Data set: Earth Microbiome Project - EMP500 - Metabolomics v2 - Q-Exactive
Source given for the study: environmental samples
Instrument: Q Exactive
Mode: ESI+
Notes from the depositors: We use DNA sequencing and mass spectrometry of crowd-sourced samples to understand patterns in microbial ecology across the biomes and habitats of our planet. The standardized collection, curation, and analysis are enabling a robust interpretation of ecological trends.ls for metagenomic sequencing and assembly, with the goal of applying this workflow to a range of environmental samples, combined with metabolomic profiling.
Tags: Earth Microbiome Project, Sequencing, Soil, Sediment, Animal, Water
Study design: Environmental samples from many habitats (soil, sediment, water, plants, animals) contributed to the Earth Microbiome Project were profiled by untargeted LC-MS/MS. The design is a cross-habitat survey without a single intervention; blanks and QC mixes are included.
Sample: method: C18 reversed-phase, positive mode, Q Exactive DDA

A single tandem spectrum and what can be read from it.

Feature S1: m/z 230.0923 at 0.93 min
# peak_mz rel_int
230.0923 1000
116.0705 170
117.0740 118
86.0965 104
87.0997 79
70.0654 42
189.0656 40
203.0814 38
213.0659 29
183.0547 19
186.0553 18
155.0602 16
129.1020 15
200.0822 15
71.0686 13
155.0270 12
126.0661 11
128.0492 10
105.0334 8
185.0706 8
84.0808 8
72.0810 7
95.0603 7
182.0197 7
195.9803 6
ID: Likely formula C12H11N3O2 ([M+H]+, ion C12H12N3O2+).
